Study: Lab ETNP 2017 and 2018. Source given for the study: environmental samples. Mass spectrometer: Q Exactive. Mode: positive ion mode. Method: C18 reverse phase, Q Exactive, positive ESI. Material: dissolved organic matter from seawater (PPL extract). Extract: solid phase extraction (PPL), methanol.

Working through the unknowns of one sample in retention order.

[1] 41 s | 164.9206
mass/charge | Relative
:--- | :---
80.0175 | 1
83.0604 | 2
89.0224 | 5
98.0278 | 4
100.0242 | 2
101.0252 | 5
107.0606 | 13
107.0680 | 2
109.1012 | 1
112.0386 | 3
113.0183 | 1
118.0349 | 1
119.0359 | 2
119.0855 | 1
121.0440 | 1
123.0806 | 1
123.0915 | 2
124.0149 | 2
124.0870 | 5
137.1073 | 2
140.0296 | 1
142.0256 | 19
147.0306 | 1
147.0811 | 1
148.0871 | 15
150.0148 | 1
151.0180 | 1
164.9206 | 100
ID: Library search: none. No confident formula.

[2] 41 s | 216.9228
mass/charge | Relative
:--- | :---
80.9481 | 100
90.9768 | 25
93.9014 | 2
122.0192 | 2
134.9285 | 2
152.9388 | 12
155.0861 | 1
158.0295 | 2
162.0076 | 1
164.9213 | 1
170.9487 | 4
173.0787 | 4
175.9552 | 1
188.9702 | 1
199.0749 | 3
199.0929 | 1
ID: Likely salt cluster ion: C2H2O4ClNa4+. Confidence 0.97.

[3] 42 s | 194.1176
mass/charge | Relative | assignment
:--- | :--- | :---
82.9334 | 3 | 
88.9911 | 2 | 
97.9915 | 2 | 
107.0016 | 1 | 
107.0492 | 5 | C7H7O+ (C4H9NO lost)
108.9612 | 1 | 
111.9684 | 1 | 
116.0020 | 3 | 
118.9547 | 2 | 
119.9622 | 1 | 
129.9789 | 1 | 
130.0172 | 3 | 
135.0442 | 52 | C8H7O2+ (C3H9N lost)
141.9705 | 7 | 
142.9784 | 6 | 
147.9573 | 1 | 
148.0273 | 1 | 
152.0685 | 3 | 
152.9496 | 1 | 
153.0720 | 7 | 
156.9577 | 2 | 
170.9733 | 13 | 
171.0442 | 1 | 
176.1072 | 1 | 
192.0612 | 2 | 
194.1178 | 100 | C11H16NO2+ precursor
ID: Ion formula C11H16NO2+; adduct and structure open. A better scan would help confirm this. Confidence 0.95.

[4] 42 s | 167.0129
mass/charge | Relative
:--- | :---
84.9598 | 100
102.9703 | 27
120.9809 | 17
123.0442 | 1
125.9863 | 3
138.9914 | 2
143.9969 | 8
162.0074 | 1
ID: Likely inorganic or metal-containing ion. Confidence 0.80.

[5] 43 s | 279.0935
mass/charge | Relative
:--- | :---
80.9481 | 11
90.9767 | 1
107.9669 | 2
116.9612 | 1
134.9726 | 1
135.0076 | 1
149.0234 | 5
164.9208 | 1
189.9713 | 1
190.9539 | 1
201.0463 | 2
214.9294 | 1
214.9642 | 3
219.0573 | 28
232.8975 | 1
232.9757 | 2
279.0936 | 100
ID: Ion formula probably C18H16OP+. A better scan would help confirm this.

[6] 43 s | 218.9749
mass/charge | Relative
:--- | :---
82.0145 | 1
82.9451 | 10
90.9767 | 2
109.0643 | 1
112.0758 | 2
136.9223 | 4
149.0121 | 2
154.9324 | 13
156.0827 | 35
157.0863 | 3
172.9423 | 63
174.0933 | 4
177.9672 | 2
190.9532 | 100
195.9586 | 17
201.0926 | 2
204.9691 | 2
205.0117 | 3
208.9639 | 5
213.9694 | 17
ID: Likely inorganic or metal-containing ion. Confidence 0.80.

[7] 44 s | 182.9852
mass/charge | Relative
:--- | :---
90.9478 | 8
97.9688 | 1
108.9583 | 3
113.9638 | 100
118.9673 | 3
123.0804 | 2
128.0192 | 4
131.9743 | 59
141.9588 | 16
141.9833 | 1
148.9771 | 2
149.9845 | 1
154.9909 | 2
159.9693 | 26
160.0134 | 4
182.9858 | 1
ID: Likely inorganic or metal-containing ion. Confidence 0.80.

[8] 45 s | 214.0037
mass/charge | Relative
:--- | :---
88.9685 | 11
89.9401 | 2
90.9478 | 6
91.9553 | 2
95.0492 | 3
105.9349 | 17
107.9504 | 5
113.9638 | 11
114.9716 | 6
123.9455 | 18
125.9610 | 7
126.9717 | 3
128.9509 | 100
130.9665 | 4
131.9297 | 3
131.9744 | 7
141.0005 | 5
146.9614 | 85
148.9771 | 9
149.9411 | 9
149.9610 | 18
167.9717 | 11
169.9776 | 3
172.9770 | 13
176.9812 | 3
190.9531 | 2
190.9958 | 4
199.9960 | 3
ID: Likely inorganic or metal-containing ion. Confidence 0.80.

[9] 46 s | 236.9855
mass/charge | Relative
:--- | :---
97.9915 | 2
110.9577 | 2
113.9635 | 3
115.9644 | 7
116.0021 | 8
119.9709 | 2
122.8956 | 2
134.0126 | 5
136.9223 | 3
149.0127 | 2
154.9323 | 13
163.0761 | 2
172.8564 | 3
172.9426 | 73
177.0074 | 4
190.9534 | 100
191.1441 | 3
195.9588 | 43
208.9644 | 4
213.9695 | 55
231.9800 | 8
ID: Likely inorganic or metal-containing ion. Confidence 0.80.

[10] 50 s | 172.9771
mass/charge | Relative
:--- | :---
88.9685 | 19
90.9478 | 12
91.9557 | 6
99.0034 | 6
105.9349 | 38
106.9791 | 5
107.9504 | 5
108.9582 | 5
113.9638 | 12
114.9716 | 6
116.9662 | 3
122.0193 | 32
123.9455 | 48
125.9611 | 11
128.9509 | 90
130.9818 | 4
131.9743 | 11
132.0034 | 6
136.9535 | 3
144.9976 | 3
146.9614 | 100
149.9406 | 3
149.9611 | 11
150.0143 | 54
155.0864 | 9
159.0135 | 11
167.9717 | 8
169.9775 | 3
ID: Likely inorganic or metal-containing ion. Confidence 0.80.

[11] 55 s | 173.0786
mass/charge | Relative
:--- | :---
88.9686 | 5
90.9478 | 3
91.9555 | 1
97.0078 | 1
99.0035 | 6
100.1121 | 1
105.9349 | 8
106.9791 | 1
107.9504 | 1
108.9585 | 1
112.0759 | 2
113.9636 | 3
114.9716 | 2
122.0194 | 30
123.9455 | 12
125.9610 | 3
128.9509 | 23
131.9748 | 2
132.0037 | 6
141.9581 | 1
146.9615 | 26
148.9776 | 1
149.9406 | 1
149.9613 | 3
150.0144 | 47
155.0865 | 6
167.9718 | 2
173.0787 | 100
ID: Ion formula probably C6H14NaO4+. A better scan would help confirm this. Some main peaks are unassigned, so the spectrum may be mixed.

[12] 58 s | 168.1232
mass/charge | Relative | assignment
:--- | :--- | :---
84.9599 | 20 | 
85.9633 | 4 | 
89.0599 | 100 | C4H9O2+ from *CCOCCO
102.9704 | 5 | 
103.9739 | 1 | 
107.0704 | 7 | C4H11O3+ from *OCCOCCO
116.9664 | 2 | 
120.9811 | 4 | 
126.9722 | 1 | 
130.9820 | 6 | 
133.0861 | 10 | C6H13O3+ (H2O + NH3 lost)
144.9978 | 12 | 
151.0967 | 45 | C6H15O4+ (NH3 lost)
ID: Likely Triethylene glycol, OCCOCCOCCO (C6H14O4, [M+NH4]+). Class: Organooxygen compounds. Confidence 0.81.
Chance of each structure for C6H14O4 [M+NH4]+: Triethylene glycol, OCCOCCOCCO: 81%; none of these: 19%

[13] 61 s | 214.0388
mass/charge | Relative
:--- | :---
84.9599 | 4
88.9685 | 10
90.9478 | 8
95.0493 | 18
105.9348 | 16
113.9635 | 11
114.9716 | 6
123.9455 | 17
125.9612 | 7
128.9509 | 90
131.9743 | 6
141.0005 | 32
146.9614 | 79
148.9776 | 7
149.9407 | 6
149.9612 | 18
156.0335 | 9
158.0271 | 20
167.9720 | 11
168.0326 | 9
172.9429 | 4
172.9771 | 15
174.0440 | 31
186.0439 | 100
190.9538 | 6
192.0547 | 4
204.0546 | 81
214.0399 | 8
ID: Likely calcium adduct ion: CaC8H11N2ONa+. Confidence 0.61.

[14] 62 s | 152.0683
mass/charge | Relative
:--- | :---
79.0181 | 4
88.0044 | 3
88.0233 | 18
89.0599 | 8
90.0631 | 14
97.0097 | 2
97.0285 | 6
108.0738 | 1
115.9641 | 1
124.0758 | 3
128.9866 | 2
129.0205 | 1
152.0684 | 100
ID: Ion formula C6H11NNaO2+; adduct and structure open. Another ion of the same compound would help confirm this.

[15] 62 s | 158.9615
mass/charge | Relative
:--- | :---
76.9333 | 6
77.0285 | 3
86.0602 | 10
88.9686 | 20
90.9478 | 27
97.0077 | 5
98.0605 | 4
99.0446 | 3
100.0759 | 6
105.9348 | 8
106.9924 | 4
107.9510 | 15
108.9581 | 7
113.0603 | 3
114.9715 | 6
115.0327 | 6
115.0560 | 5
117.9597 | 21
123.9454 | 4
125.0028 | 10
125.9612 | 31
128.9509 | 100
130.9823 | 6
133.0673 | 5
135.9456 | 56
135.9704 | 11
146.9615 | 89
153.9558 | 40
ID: Likely inorganic or metal-containing ion. Confidence 0.80.

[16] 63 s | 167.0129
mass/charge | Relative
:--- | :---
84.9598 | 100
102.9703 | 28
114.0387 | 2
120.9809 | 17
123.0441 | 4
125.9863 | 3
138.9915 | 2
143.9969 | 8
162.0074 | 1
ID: Likely inorganic or metal-containing ion. Confidence 0.80.

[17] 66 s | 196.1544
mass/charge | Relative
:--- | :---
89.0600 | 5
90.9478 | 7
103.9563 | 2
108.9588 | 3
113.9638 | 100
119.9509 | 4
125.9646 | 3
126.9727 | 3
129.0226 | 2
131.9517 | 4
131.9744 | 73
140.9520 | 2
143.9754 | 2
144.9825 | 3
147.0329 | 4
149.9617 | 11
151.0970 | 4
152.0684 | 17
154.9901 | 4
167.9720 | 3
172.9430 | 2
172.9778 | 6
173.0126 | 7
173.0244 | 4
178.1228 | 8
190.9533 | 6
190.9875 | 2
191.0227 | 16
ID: Likely inorganic or metal-containing ion. A better scan would help confirm this. Confidence 0.78.

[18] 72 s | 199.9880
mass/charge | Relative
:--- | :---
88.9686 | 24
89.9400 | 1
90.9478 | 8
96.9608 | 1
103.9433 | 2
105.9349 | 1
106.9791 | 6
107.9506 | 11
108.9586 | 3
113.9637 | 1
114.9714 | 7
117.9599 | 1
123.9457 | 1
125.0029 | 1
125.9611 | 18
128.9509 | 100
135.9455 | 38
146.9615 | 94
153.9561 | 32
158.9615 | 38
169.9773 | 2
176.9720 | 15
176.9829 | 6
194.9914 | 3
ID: Likely inorganic or metal-containing ion. Confidence 0.80.

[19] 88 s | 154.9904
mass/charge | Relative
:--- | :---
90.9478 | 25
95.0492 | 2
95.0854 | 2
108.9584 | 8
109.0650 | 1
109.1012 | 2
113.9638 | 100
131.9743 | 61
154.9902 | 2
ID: Likely iron adduct ion: FeC4H7N2O+. Confidence 0.92.
